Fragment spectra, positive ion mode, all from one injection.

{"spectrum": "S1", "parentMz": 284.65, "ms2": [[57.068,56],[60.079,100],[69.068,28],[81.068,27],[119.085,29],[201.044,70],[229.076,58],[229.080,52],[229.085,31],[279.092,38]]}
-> Formula: undetermined. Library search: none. tR 17.6 min.

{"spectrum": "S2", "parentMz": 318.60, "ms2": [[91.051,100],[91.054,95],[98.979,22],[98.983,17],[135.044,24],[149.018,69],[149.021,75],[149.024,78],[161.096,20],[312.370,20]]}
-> Fragments with one fitting formula: 91.054 C7H7+. Commonly read as 91.054 (benzyl or tropylium), though other structures fit. Formula: undetermined. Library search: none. tR 17.6 min.

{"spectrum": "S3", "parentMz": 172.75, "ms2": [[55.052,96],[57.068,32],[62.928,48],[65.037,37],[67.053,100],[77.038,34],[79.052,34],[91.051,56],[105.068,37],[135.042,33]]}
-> Formula: undetermined. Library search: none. tR 17.6 min.

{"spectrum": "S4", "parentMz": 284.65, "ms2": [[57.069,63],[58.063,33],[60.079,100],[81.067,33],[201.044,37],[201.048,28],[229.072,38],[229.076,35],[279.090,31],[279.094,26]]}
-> Formula: undetermined. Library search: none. tR 17.6 min.

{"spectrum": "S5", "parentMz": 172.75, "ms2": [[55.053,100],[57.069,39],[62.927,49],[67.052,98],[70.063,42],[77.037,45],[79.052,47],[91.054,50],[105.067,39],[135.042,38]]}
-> Formula: undetermined. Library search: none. tR 17.6 min.

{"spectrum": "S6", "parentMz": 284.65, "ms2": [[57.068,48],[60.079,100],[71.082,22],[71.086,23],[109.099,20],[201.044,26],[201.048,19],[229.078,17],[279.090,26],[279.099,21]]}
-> Fragments with one fitting formula: 71.086 C5H11+. Formula: undetermined. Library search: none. tR 17.6 min.

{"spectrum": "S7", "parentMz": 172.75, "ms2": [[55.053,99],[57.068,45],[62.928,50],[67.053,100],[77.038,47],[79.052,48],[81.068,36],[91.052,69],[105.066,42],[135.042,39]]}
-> Formula: undetermined. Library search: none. tR 17.6 min.

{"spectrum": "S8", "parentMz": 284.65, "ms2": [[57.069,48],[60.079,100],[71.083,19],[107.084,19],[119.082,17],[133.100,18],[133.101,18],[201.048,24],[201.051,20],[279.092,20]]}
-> Formula: undetermined. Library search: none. tR 17.6 min.

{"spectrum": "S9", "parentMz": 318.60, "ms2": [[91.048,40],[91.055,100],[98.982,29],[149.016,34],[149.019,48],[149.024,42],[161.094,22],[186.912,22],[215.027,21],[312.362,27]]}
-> Formula: undetermined. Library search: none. tR 17.6 min.

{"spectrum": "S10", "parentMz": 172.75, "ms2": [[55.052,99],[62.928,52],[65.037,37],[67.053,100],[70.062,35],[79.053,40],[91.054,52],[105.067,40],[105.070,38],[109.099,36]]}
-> Formula: undetermined. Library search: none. tR 17.6 min.

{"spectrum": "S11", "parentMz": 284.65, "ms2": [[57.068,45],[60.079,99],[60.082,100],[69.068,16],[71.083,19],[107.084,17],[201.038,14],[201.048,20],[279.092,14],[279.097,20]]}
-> Formula: undetermined. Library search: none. tR 17.6 min.

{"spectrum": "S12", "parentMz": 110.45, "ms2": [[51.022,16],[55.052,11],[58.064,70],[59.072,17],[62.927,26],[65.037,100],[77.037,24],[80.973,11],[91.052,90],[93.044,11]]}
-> Formula: undetermined. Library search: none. tR 17.6 min.

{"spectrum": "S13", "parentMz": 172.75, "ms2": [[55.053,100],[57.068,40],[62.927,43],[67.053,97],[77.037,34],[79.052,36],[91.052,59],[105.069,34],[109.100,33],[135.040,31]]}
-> Formula: undetermined. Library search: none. tR 17.6 min.

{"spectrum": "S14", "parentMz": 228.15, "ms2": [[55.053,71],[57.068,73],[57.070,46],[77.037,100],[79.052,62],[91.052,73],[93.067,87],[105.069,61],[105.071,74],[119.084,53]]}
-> Fragments with one fitting formula: 57.070 C4H9+. Formula: undetermined. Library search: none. tR 17.6 min.

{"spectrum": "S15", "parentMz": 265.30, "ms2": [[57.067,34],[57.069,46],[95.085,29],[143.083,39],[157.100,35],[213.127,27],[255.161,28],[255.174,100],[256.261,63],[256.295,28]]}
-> Formula: undetermined. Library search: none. tR 17.6 min.

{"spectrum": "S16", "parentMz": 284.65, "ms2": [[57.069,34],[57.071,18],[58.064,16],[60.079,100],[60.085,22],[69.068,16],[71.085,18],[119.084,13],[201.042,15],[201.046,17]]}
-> Formula: undetermined. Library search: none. tR 17.6 min.

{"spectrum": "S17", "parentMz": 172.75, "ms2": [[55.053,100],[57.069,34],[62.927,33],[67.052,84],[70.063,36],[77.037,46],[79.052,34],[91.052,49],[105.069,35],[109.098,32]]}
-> Formula: undetermined. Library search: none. tR 17.7 min.

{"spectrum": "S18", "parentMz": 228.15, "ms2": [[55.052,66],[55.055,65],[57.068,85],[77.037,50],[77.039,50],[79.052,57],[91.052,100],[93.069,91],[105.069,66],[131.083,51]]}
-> Formula: undetermined. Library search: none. tR 17.7 min.

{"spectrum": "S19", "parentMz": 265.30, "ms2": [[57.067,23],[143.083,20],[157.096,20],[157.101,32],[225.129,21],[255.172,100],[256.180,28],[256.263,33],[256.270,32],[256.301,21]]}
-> Formula: undetermined. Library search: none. tR 17.7 min.

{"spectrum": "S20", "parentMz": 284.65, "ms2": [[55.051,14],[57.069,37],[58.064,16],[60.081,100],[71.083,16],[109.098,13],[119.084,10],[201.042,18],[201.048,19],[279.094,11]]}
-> Fragments with one fitting formula: 60.081 C3H10N+. Formula: undetermined. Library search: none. tR 17.7 min.

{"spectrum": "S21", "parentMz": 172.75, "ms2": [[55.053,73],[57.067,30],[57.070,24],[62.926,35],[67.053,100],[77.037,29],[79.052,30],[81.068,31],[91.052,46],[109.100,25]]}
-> Formula: undetermined. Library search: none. tR 17.7 min.

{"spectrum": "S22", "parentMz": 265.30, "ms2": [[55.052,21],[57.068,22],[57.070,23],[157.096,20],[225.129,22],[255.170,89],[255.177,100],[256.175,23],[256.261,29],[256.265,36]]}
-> Fragments with one fitting formula: 57.070 C4H9+. Formula: undetermined. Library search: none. tR 17.7 min.

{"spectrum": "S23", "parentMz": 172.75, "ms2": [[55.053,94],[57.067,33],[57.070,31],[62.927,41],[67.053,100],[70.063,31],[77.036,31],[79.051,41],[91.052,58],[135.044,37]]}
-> Formula: undetermined. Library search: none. tR 17.7 min.

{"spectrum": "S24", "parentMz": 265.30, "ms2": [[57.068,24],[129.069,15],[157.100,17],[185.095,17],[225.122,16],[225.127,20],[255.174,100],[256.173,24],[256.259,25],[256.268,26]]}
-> Formula: undetermined. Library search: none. tR 17.7 min.

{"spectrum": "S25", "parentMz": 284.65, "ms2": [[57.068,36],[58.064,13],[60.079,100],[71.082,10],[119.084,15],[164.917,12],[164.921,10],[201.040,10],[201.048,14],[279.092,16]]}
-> Formula: undetermined. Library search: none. tR 17.7 min.

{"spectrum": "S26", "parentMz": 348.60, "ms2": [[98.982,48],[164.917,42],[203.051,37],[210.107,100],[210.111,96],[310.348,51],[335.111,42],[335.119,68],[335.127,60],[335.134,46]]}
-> Formula: undetermined. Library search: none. tR 17.7 min.

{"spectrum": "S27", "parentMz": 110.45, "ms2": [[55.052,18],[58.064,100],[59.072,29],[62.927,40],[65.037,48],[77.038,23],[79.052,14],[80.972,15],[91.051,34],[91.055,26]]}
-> Formula: undetermined. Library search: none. tR 17.7 min.

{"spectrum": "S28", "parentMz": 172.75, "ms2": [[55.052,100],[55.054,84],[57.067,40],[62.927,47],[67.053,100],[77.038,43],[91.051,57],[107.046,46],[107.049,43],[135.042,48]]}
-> Formula: undetermined. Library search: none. tR 17.7 min.

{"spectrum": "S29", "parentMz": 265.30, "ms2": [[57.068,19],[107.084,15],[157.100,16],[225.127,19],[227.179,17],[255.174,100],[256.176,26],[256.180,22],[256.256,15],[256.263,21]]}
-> Formula: undetermined. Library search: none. tR 17.7 min.

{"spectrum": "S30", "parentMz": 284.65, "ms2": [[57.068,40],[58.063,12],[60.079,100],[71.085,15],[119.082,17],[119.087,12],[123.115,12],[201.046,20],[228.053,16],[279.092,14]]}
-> Formula: undetermined. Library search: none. tR 17.7 min.

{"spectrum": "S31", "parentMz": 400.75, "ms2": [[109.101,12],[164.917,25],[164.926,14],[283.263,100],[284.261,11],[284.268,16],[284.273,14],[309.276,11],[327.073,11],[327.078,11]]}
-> Fragments with one fitting formula: 109.101 C8H13+. Formula: undetermined. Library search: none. tR 17.7 min.

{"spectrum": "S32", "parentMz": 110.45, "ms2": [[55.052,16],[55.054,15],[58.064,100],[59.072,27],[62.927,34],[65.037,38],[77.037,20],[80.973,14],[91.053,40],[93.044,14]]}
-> Formula: undetermined. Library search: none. tR 17.7 min.

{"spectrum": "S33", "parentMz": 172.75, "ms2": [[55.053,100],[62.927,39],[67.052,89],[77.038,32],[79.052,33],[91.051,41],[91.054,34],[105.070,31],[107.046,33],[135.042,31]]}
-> Formula: undetermined. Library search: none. tR 17.7 min.

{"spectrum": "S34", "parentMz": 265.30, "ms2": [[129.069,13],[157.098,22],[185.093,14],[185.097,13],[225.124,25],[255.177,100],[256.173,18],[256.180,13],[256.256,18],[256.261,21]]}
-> Formula: undetermined. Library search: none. tR 17.7 min.

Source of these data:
Study organism: Water
Study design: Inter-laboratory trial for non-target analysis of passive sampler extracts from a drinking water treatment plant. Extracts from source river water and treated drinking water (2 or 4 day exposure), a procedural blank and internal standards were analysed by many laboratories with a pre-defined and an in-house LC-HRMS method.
Material: river water passive sampler extract
Method: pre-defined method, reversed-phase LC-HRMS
